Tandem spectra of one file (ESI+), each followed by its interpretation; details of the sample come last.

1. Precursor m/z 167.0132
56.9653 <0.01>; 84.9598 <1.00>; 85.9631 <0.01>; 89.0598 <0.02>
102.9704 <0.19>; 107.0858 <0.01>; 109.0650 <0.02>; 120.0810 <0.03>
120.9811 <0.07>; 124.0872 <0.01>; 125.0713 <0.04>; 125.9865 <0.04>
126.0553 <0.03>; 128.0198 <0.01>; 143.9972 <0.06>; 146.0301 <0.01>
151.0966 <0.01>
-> Likely inorganic or metal-containing ion. Elutes at 2.5 min.

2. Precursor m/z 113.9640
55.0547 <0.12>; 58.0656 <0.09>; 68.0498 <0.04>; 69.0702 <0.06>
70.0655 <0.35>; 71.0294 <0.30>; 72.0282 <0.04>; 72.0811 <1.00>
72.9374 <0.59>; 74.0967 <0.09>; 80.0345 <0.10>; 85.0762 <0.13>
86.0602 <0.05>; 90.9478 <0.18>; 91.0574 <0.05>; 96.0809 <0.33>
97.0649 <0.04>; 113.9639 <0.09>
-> Not annotated. Elutes at 2.7 min.

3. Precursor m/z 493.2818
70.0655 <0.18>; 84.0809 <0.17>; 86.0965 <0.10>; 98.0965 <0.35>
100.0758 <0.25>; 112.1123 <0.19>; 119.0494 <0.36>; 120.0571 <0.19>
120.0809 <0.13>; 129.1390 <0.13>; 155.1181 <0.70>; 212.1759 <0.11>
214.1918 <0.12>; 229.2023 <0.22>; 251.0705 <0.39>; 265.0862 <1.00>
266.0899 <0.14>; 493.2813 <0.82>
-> Tentatively O=C1C2c3cc(ccc3OC2c2ccc(O)cc2)C2CC(O)=NCCCN1CCCCNCCCN2 or a related isomer (C28H36N4O4, [M+H]+). Elutes at 2.5 min.
Candidates for C28H36N4O4 [M+H]+, with the chance of each: O=C1C2c3cc(ccc3OC2c2ccc(O)cc2)C2CC(O)=NCCCN1CCCCNCCCN2 (37%); O=C1CC2NCCCCNCCCN(CCCN1)C(=O)C1c3cc2ccc3OC1c1ccc(O)cc1 (8%); O=C1CC2NCCCNCCCCN(CCCN1)C(=O)C=Cc1ccc(O)c(c1)Oc1ccc2cc1 (8%); O=C1CC2NCCCNCCCCN(CCCN1)C(=O)C1c3c(cccc32)OC1c1ccc(O)cc1 (6%); not listed (41%)
Annotated peaks: 493.2813 precursor; 265.0862 C17H13O3+; 251.0705 C16H11O3+; 229.2023 C11H25N4O+; 214.1918 C11H24N3O+; 212.1759 C11H22N3O+; 155.1181 C8H15N2O+; 129.1390 C7H17N2+; 120.0809 C8H10N+; 120.0571 C8H8O+•; 119.0494 C8H7O+; 112.1123 C7H14N+; 100.0758 C5H10NO+; 98.0965 C6H12N+; 86.0965 C5H12N+; 84.0809 C5H10N+; 70.0655 C4H8N+

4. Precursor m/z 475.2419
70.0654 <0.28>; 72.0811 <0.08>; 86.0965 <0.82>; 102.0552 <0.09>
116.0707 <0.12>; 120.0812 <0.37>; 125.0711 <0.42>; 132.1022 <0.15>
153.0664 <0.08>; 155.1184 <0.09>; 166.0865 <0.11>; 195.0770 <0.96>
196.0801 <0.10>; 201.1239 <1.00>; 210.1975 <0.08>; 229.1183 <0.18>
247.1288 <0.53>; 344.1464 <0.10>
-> Ion C20H35N4O9+, likely [M+H]+ of C20H34N4O9; structure open. This scan alone may not settle the call. Elutes at 2.7 min.
Annotated peaks: 344.1464 C14H22N3O7+; 247.1288 C10H19N2O5+; 229.1183 C10H17N2O4+; 210.1975 C12H24N3+; 201.1239 C9H17N2O3+; 195.0770 C9H11N2O3+; 166.0865 C9H12NO2+; 155.1184 C8H15N2O+; 153.0664 C7H9N2O2+; 132.1022 C6H14NO2+; 125.0711 C6H9N2O+; 120.0812 C8H10N+; 116.0707 C5H10NO2+; 102.0552 C4H8NO2+; 86.0965 C5H12N+; 72.0811 C4H10N+; 70.0654 C4H8N+

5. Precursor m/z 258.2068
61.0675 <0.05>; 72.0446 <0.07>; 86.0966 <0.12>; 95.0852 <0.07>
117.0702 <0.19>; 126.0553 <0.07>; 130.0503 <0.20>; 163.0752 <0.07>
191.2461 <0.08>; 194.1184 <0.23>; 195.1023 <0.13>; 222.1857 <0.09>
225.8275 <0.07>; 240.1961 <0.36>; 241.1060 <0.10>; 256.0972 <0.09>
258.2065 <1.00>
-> Ion formula probably C14H28NO3+. Elutes at 2.5 min.
Annotated peaks: 258.2065 precursor; 240.1961 C14H26NO2+; 222.1857 C14H24NO+; 130.0503 C5H8NO3+; 126.0553 C6H8NO2+; 117.0702 C9H9+; 95.0852 C7H11+; 86.0966 C5H12N+; 72.0446 C3H6NO+

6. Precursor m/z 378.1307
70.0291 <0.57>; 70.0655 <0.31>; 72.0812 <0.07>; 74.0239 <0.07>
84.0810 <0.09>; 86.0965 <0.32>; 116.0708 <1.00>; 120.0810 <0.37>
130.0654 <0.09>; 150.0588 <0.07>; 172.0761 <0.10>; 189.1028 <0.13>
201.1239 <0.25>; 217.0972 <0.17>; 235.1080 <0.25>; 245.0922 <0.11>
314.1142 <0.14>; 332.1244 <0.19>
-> Ion C17H20N3O7+, likely [M+H]+ of C17H19N3O7; structure open. This scan alone may not settle the call. Elutes at 2.4 min.
Candidates for C17H19N3O7 [M+H]+, with the chance of each: O=C(O)CC(NC(=O)CC1NC(=O)C(Cc2ccccc2)NC1=O)C(=O)O (12%); O=C(O)CC1NC(=O)C(CC(=O)O)NC(=O)C(Cc2ccccc2)NC1=O (in silico) (3%); not listed (85%)
Annotated peaks: 332.1244 C16H18N3O5+; 314.1142 C16H16N3O4+; 245.0922 C13H13N2O3+; 235.1080 C12H15N2O3+; 217.0972 C12H13N2O2+; 189.1028 C11H13N2O+; 172.0761 C11H10NO+; 130.0654 C9H8N+; 120.0810 C8H10N+; 116.0708 C5H10NO2+; 86.0965 C5H12N+; 84.0810 C5H10N+; 74.0239 C2H4NO2+; 72.0812 C4H10N+; 70.0655 C4H8N+; 70.0291 C3H4NO+

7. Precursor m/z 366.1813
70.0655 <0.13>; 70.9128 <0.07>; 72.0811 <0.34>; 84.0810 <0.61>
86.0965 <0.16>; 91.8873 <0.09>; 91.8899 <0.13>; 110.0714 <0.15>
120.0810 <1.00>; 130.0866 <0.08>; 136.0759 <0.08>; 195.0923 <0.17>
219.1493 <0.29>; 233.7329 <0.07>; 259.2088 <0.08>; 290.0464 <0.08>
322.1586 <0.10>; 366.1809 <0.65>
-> Ion C21H24N3O3+, likely [M+H]+ of C21H23N3O3; structure open. This scan alone may not settle the call. Elutes at 2.7 min.
Candidates for C21H23N3O3 [M+H]+, with the chance of each: CC(=O)NC(CCCCNc1c2ccccc2nc2ccccc12)C(=O)O (in silico) (14%); not listed (86%)
Annotated peaks: 366.1809 precursor; 219.1493 C13H19N2O+; 195.0923 C13H11N2+; 136.0759 C8H10NO+; 130.0866 C6H12NO2+; 120.0810 C8H10N+; 110.0714 C5H8N3+; 86.0965 C5H12N+; 84.0810 C5H10N+; 72.0811 C4H10N+; 70.0655 C4H8N+

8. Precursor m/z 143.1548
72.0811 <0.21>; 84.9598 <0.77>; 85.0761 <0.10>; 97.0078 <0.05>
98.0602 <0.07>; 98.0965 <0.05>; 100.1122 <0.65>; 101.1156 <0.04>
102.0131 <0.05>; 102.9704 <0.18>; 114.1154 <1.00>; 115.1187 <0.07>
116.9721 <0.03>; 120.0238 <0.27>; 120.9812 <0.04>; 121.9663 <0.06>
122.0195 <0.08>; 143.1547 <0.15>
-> Ion C8H19N2+, likely [M+H]+ of C8H18N2; structure open. Elutes at 2.6 min.
Annotated peaks: 143.1547 precursor; 100.1122 C6H14N+; 98.0965 C6H12N+; 85.0761 C4H9N2+; 72.0811 C4H10N+

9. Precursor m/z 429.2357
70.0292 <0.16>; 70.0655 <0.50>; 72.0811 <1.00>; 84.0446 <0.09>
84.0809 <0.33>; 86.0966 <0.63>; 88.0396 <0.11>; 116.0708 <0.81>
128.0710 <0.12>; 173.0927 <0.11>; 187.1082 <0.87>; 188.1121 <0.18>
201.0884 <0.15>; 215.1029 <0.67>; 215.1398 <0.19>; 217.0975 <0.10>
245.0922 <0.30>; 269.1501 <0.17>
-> Ion C19H33N4O7+, likely [M+H]+ of C19H32N4O7; structure open. Elutes at 2.4 min.
Annotated peaks: 269.1501 C13H21N2O4+; 217.0975 C12H13N2O2+; 215.1398 C10H19N2O3+; 215.1029 C9H15N2O4+; 201.0884 C8H13N2O4+; 187.1082 C8H15N2O3+; 173.0927 C7H13N2O3+; 128.0710 C6H10NO2+; 116.0708 C5H10NO2+; 88.0396 C3H6NO2+; 86.0966 C5H12N+; 84.0809 C5H10N+; 84.0446 C4H6NO+; 72.0811 C4H10N+; 70.0655 C4H8N+; 70.0292 C3H4NO+

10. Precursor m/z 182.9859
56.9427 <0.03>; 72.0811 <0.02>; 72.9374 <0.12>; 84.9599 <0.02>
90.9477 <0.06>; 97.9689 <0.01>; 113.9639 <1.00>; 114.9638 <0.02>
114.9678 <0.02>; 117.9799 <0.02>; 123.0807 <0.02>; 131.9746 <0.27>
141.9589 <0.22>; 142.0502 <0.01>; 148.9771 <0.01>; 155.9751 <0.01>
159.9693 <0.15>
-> Likely inorganic or metal-containing ion. Elutes at 2.4 min.

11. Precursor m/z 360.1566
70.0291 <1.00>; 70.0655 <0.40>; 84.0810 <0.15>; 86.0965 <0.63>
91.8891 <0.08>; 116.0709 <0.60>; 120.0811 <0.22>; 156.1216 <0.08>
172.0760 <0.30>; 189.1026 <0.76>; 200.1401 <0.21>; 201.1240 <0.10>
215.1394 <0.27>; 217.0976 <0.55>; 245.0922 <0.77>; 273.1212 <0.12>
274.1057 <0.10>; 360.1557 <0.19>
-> Ion formula probably C18H22N3O5+. This ion alone may not settle the call. Elutes at 2.4 min.
Annotated peaks: 360.1557 precursor; 245.0922 C13H13N2O3+; 217.0976 C12H13N2O2+; 201.1240 C9H17N2O3+; 189.1026 C11H13N2O+; 172.0760 C11H10NO+; 120.0811 C8H10N+; 116.0709 C5H10NO2+; 86.0965 C5H12N+; 84.0810 C5H10N+; 70.0655 C4H8N+; 70.0291 C3H4NO+

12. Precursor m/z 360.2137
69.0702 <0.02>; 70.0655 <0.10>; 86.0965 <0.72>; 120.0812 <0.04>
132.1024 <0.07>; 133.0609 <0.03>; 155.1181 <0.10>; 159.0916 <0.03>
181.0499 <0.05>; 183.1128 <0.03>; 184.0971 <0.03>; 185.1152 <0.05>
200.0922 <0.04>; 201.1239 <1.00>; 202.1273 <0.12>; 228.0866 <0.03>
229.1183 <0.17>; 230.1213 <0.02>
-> Tentatively Asp-Ile-Ile, CCC(C)C(NC(=O)C(NC(=O)C(N)CC(=O)O)C(C)CC)C(=O)O or a related isomer (C16H29N3O6, [M+H]+). Elutes at 2.7 min.
Annotated peaks: 229.1183 C10H17N2O4+; 201.1239 C9H17N2O3+; 200.0922 C9H14NO4+; 181.0499 C9H9O4+; 155.1181 C8H15N2O+; 132.1024 C6H14NO2+; 86.0965 C5H12N+; 70.0655 C4H8N+

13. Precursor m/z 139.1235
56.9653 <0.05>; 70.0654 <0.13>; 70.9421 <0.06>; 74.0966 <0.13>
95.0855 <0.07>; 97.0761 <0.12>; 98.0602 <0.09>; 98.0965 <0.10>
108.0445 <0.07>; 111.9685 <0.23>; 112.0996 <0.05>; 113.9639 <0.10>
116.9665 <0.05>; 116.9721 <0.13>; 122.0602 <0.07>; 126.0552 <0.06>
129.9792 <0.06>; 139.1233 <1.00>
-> Ion formula probably C8H15N2+. This spectrum alone may not be enough to confirm it. Elutes at 2.6 min.

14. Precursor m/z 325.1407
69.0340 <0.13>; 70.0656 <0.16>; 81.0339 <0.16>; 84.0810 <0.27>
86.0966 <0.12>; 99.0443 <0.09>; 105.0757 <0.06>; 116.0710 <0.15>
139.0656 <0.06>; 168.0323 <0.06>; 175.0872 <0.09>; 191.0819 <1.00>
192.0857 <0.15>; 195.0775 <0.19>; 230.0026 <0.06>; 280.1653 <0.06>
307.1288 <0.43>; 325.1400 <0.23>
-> Likely Quinoxalinedione + 2Methyl +, Cc1cc2[nH]c(=O)c(=O)n(CC(O)C(O)C(O)CO)c2cc1C (C15H20N2O6, [M+H]+). Elutes at 2.4 min.
Candidates for C15H20N2O6 [M+H]+, with the chance of each: Quinoxalinedione + 2Methyl +, Cc1cc2[nH]c(=O)c(=O)n(CC(O)C(O)C(O)CO)c2cc1C (72%); not listed (28%)
Annotated peaks: 325.1400 precursor; 307.1288 C15H19N2O5+; 195.0775 C9H11N2O3+; 191.0819 C10H11N2O2+ (piece *n1c(=O)c(=O)[nH]c2cc(C)c(C)cc21); 175.0872 C10H11N2O+; 116.0710 C5H10NO2+; 99.0443 C5H7O2+; 86.0966 C5H12N+; 84.0810 C5H10N+; 81.0339 C5H5O+; 70.0656 C4H8N+; 69.0340 C4H5O+

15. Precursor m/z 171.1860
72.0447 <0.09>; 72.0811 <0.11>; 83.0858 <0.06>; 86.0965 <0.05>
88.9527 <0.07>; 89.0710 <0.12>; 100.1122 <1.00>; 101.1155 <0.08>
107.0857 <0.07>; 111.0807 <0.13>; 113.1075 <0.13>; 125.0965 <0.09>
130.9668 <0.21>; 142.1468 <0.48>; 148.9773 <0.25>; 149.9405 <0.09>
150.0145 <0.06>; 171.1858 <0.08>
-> Ion C10H23N2+, likely [M+H]+ of C10H22N2; structure open. Elutes at 2.4 min.
Candidates for C10H22N2 [M+H]+, with the chance of each: N,N,N',N'-tetraethylethene-1,2-diamine, CCN(C=CN(CC)CC)CC (17%); not listed (83%)
Annotated peaks: 171.1858 precursor; 113.1075 C6H13N2+; 100.1122 C6H14N+; 86.0965 C5H12N+; 83.0858 C6H11+; 72.0811 C4H10N+

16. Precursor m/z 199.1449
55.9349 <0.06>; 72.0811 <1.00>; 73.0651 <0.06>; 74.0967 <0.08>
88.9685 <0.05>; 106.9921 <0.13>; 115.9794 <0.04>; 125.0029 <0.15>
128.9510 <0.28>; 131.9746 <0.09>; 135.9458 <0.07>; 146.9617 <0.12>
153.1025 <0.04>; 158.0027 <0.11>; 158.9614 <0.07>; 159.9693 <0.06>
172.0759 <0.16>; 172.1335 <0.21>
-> Ion formula probably C10H19N2O2+. Elutes at 2.7 min.
Annotated peaks: 172.1335 C9H18NO2+; 153.1025 C8H13N2O+; 74.0967 C4H12N+; 73.0651 C4H9O+; 72.0811 C4H10N+

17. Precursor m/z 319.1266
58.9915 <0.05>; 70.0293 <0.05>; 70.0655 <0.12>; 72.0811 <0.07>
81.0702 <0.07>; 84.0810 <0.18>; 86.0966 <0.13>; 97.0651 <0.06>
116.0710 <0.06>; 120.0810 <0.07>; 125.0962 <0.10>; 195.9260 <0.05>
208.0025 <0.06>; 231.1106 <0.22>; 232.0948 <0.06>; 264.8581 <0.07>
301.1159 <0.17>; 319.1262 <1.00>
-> Ion formula probably C14H20N2NaO5+. Elutes at 2.4 min.
Annotated peaks: 319.1262 precursor; 301.1159 C14H18N2NaO4+; 232.0948 C11H15NNaO3+; 231.1106 C11H16N2NaO2+; 125.0962 C8H13O+; 120.0810 C8H10N+; 116.0710 C5H10NO2+; 97.0651 C6H9O+; 86.0966 C5H12N+; 84.0810 C5H10N+; 81.0702 C6H9+; 72.0811 C4H10N+; 70.0655 C4H8N+; 70.0293 C3H4NO+

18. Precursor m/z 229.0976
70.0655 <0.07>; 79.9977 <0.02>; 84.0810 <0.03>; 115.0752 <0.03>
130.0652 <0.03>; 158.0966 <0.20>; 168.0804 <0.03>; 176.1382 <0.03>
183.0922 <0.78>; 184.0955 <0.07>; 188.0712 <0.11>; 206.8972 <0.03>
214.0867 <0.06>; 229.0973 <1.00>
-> [M+H]+ of C13H12N2O2; best candidate, uncertain: CC1=NC(C(=O)O)Cc2c1[nH]c1ccccc21. Elutes at 2.3 min.
Candidates for C13H12N2O2 [M+H]+, with the chance of each: CC1=NC(C(=O)O)Cc2c1[nH]c1ccccc21 (55%); not listed (45%)
Annotated peaks: 229.0973 precursor; 188.0712 C11H10NO2+; 183.0922 C12H11N2+; 168.0804 C12H10N+; 158.0966 C11H12N+; 70.0655 C4H8N+

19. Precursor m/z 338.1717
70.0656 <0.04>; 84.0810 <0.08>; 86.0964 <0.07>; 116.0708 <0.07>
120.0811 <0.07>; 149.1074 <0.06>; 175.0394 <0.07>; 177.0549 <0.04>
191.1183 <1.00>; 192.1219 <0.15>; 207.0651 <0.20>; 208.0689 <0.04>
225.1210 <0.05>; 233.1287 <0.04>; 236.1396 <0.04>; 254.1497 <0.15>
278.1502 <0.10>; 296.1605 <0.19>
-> Ion formula probably C16H24N3O5+. This scan alone may not settle the call. Elutes at 2.6 min.
Annotated peaks: 296.1605 C14H22N3O4+; 278.1502 C14H20N3O3+; 254.1497 C12H20N3O3+; 233.1287 C13H17N2O2+; 207.0651 C11H11O4+; 191.1183 C11H15N2O+; 177.0549 C10H9O3+; 175.0394 C10H7O3+; 149.1074 C9H13N2+; 120.0811 C8H10N+; 116.0708 C5H10NO2+; 86.0964 C5H12N+; 84.0810 C5H10N+; 70.0656 C4H8N+

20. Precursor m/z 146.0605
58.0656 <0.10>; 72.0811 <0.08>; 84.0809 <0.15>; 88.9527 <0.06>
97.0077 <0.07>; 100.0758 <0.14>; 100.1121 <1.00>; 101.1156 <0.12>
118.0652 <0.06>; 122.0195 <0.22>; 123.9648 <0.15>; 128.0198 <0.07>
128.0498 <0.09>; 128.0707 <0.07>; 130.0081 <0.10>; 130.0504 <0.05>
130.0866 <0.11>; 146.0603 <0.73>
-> The ion is C9H8NO+. This scan alone may not settle the call. Some main peaks are unassigned, so the spectrum may be mixed. Elutes at 2.4 min.

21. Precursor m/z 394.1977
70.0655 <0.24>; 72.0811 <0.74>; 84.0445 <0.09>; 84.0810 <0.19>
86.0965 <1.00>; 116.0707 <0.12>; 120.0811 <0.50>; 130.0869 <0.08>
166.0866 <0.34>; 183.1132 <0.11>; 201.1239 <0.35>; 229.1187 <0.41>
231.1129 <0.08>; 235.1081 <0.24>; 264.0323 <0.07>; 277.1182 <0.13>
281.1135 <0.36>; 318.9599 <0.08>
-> Tentatively Val-Glu-Phe, CC(C)C(N)C(=O)NC(CCC(=O)O)C(=O)NC(Cc1ccccc1)C(=O)O or a related isomer (C19H27N3O6, [M+H]+). Elutes at 2.5 min.
Candidates for C19H27N3O6 [M+H]+, with the chance of each: Val-Glu-Phe, CC(C)C(N)C(=O)NC(CCC(=O)O)C(=O)NC(Cc1ccccc1)C(=O)O (67%); not listed (33%)
Annotated peaks: 281.1135 C13H17N2O5+; 277.1182 C14H17N2O4+; 235.1081 C12H15N2O3+; 231.1129 C13H15N2O2+; 229.1187 C10H17N2O4+; 201.1239 C9H17N2O3+; 183.1132 C9H15N2O2+; 166.0866 C9H12NO2+; 130.0869 C6H12NO2+; 120.0811 C8H10N+; 116.0707 C5H10NO2+; 86.0965 C5H12N+; 84.0810 C5H10N+; 84.0445 C4H6NO+; 72.0811 C4H10N+; 70.0655 C4H8N+

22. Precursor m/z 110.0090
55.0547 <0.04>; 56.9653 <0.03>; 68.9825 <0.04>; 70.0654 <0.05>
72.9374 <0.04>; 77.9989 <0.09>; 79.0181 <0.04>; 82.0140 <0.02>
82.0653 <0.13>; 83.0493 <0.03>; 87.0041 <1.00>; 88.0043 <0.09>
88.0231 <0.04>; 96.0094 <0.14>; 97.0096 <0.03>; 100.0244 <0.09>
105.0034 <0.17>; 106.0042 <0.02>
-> Likely magnesium adduct ion: MgC3H4NO2+. Elutes at 2.5 min.

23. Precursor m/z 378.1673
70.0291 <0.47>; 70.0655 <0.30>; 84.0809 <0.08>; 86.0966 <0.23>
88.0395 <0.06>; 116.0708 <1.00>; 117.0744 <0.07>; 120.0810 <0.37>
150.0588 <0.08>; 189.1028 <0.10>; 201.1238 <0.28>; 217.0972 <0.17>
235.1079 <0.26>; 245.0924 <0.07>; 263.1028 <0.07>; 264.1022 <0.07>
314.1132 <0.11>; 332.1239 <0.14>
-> Tentatively Asp-Phe-Pro, NC(CC(=O)O)C(=O)NC(Cc1ccccc1)C(=O)N1CCCC1C(=O)O or a related isomer (C18H23N3O6, [M+H]+). Elutes at 2.4 min.
Candidates for C18H23N3O6 [M+H]+, with the chance of each: Asp-Phe-Pro, NC(CC(=O)O)C(=O)NC(Cc1ccccc1)C(=O)N1CCCC1C(=O)O (67%); not listed (33%)
Annotated peaks: 332.1239 C16H18N3O5+; 314.1132 C16H16N3O4+; 264.1022 C17H14NO2+; 263.1028 C13H15N2O4+; 245.0924 C13H13N2O3+; 235.1079 C12H15N2O3+; 217.0972 C12H13N2O2+; 201.1238 C9H17N2O3+; 189.1028 C11H13N2O+; 120.0810 C8H10N+; 116.0708 C5H10NO2+; 88.0395 C3H6NO2+; 86.0966 C5H12N+; 84.0809 C5H10N+; 70.0655 C4H8N+; 70.0291 C3H4NO+

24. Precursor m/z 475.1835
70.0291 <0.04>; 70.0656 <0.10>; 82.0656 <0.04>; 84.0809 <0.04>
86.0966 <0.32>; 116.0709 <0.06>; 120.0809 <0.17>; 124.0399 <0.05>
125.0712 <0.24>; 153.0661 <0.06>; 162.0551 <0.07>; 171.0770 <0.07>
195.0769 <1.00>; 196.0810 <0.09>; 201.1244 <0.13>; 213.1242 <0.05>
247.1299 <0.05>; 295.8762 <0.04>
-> Fragments with one fitting formula: 120.0809 C8H10N+, 116.0709 C5H10NO2+, 86.0966 C5H12N+, 70.0656 C4H8N+. Elutes at 2.7 min.

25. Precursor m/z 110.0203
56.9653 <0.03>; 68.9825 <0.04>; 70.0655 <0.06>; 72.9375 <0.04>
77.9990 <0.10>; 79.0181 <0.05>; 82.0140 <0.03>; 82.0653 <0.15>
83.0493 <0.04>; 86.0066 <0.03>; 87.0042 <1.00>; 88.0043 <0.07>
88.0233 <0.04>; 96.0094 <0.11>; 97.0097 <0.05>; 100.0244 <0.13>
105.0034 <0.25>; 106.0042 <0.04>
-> Likely magnesium adduct ion: MgC2H4N3O+. Elutes at 2.6 min.

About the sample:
Source: Mus musculus
Acquired on: Q Exactive
Sample: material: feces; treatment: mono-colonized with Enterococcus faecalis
Title: Mono-Colonized GF Reporter Mice
Repository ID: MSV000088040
